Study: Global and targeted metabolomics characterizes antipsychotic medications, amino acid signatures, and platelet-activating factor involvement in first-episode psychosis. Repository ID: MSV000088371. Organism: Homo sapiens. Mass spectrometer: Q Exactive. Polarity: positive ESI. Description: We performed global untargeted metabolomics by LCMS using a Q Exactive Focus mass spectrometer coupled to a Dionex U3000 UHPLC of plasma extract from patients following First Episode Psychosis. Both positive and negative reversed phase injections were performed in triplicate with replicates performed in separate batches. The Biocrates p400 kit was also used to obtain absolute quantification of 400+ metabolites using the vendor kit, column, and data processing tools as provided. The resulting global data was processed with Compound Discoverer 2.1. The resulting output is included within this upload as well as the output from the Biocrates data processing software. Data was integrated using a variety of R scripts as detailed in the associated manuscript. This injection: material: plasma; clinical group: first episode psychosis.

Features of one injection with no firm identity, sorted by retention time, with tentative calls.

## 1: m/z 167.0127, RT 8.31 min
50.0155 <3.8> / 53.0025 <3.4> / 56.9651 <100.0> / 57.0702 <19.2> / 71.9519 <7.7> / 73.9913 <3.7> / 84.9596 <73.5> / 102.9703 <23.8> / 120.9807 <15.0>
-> Likely inorganic or metal-containing ion.

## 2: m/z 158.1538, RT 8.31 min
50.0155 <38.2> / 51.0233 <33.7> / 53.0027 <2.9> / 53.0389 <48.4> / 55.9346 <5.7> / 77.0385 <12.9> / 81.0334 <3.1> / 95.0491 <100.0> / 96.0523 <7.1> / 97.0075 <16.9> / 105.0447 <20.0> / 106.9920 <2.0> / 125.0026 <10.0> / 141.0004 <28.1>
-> Best ion formula, uncertain: C9H20NO+. This spectrum alone may not be enough to confirm it. Much of the strong signal is not assigned to this ion.

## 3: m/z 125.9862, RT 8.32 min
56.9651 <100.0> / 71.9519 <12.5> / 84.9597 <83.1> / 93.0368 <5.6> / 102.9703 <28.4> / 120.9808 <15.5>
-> Likely inorganic or metal-containing ion.

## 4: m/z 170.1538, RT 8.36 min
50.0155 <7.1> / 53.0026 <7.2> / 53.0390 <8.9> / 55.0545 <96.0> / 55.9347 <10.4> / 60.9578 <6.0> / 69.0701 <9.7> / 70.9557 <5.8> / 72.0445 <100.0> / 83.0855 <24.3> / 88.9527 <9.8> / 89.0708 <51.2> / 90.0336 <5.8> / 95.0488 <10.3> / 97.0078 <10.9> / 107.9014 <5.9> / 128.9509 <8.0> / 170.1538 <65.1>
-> C10H20NO+; most likely C10H19NO as [M+H]+. No structure assigned.
Peak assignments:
  170.1538 C10H20NO+ (precursor)
  83.0855 C6H11+ (loss of C4H9NO)
  72.0445 C3H6NO+ (loss of C7H14)
  69.0701 C5H9+
  55.0545 C4H7+
  53.0390 C4H5+
  53.0026 C3HO+

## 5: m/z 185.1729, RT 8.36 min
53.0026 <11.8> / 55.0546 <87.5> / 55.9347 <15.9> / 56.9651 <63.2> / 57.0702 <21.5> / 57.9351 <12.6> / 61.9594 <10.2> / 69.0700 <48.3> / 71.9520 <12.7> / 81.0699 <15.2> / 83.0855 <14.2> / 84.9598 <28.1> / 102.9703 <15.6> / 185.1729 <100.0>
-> Composition C11H22NO+; not identified further. What was isolated is the M+1 isotope of that ion.

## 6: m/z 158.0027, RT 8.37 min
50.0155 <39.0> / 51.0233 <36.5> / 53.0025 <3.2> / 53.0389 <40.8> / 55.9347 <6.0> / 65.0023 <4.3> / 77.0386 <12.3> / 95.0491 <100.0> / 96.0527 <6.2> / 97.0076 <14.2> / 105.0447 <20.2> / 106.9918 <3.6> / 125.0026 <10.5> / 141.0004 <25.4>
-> Not annotated.

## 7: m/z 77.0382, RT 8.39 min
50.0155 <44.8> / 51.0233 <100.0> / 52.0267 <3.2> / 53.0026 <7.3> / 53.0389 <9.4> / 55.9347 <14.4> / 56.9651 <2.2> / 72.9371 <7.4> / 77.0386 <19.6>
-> [M+H-H2O]+ of C6H6O; best candidate, uncertain: Phenol, Oc1ccccc1.
Peak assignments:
  77.0386 C6H5+ (precursor)
  51.0233 C4H3+ (loss of C2H2)
  50.0155 C4H2+•
Chance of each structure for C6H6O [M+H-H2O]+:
  Phenol, Oc1ccccc1: 68%
  none of these: 32%

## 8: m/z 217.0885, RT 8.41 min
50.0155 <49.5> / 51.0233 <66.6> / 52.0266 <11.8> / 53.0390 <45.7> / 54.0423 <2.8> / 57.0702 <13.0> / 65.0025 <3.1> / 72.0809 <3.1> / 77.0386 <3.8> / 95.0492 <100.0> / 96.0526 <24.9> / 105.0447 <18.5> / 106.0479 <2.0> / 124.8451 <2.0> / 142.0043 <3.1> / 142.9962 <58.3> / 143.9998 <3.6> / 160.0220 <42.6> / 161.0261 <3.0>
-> Small ions: 95.0492 C6H7O+, 57.0702 C4H9+, 53.0390 C4H5+, 51.0233 C4H3+.

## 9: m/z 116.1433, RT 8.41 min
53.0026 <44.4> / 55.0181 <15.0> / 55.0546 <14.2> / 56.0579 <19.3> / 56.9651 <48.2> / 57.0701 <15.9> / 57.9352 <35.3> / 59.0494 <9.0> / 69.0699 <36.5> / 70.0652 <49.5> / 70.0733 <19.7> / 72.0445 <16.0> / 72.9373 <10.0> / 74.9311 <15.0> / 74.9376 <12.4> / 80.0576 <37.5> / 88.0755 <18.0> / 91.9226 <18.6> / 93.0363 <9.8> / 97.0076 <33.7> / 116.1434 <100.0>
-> Neutral losses: C3H9N to 57.0701. Small ions: 57.0701 C4H9+.

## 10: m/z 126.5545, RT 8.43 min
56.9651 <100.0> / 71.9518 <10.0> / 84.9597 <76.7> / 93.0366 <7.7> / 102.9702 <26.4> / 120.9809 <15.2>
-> Likely inorganic or metal-containing ion.

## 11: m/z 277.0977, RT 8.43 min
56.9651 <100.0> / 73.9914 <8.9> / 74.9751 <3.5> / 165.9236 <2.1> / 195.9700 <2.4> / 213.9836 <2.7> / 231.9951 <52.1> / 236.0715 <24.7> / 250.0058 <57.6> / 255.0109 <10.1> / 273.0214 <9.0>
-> Reads as calcium adduct ion (CaC14H18N2Na+).

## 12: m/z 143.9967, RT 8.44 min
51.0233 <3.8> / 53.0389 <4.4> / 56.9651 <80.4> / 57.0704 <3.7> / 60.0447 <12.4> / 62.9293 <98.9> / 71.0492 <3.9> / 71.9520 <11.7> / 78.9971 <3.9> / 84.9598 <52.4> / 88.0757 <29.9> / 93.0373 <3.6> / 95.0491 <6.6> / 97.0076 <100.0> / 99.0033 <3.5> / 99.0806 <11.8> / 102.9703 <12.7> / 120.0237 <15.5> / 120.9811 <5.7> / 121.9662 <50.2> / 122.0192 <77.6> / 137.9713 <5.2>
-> Likely inorganic or metal-containing ion. A better scan would help confirm this.

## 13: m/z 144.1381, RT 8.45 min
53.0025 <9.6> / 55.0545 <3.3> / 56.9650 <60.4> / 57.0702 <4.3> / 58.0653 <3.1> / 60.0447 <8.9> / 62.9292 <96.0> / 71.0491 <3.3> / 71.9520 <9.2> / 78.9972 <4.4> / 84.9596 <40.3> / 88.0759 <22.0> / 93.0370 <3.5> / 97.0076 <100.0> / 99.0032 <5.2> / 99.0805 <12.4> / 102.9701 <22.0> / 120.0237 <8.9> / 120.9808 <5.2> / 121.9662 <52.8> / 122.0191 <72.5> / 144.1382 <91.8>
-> C8H18NO+; most likely C8H17NO as [M+H]+. No structure assigned. Much of the strong signal is not assigned to this ion.

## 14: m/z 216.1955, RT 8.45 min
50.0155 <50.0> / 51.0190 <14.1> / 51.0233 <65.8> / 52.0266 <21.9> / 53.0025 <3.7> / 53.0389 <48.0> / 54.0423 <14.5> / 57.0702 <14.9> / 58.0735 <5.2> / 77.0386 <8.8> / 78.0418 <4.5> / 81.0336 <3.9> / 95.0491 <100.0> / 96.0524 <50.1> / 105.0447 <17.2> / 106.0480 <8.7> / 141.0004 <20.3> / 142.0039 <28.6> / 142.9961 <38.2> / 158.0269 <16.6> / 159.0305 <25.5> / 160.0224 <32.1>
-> Composition C12H26NO2+; not identified further. Another ion of the same compound would help confirm this. Much of the strong signal is not assigned to this ion.

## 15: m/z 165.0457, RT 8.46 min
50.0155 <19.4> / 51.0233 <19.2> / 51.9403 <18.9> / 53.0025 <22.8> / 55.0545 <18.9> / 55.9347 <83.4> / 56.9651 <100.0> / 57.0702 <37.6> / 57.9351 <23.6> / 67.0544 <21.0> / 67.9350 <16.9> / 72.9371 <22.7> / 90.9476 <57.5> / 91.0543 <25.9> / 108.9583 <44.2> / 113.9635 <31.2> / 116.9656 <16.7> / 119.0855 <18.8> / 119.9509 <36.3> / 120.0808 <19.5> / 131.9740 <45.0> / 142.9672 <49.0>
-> Small ions: 91.0543 C7H7+, 51.0233 C4H3+.

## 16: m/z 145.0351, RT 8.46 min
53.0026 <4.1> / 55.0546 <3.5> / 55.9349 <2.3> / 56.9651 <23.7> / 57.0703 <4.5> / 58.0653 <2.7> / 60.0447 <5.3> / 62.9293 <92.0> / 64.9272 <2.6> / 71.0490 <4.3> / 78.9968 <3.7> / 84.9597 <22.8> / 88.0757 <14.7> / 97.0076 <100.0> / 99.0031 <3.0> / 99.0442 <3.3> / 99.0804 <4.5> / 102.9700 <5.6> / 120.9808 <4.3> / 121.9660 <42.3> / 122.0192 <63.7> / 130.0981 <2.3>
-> Unknown.

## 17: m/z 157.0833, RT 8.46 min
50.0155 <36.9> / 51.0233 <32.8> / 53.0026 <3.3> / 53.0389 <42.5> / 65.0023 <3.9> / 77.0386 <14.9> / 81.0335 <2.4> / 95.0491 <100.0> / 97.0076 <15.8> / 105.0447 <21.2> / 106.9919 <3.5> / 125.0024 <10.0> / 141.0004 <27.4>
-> Best ion formula, uncertain: C6H14NaO3+. This spectrum alone may not be enough to confirm it.

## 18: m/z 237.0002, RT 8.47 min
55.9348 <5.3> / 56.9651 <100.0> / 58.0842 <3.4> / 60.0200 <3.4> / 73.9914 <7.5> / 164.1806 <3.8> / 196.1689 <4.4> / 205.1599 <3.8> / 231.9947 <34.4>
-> Reads as calcium adduct ion (CaC8H9N2O2S+).

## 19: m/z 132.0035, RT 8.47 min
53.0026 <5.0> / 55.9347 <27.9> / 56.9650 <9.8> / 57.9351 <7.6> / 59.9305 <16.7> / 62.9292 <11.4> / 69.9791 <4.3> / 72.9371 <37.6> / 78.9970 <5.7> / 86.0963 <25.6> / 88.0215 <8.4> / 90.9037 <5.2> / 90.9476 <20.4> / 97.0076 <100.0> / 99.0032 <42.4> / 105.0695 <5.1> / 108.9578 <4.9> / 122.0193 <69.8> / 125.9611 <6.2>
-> Likely inorganic or metal-containing ion. A better scan would help confirm this.

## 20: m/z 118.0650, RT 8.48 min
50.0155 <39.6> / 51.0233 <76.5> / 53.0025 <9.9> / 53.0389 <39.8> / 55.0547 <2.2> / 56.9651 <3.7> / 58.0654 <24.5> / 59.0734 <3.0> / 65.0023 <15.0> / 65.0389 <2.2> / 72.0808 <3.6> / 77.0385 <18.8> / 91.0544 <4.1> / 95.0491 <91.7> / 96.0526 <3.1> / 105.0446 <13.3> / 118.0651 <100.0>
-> Composition C8H8N+; not identified further.
Peak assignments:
  118.0651 C8H8N+ (precursor)
  91.0544 C7H7+ (loss of HCN)
  77.0385 C6H5+ (loss of C2H3N)
  53.0389 C4H5+ (loss of C4H3N)
  51.0233 C4H3+ (loss of C4H5N)
  50.0155 C4H2+•

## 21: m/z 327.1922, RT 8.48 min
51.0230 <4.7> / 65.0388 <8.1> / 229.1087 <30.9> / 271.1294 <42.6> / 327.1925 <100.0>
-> Best ion formula, uncertain: C17H23N6O+.
Peak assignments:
  327.1925 C17H23N6O+ (precursor)
  271.1294 C13H15N6O+ (loss of C4H8)
  229.1087 C12H13N4O+ (loss of C5H10N2)
  65.0388 C5H5+
  51.0230 C4H3+
Chance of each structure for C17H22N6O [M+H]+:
  CCC(C)Nc1nc(C)nc2c(-c3ccc(=O)[nH]c3C)c(C)nn12: 33%
  none of these: 67%

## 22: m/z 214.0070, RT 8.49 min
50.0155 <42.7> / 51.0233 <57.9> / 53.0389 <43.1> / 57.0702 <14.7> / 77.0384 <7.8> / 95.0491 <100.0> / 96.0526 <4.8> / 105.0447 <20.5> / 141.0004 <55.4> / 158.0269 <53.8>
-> No confident match or formula.
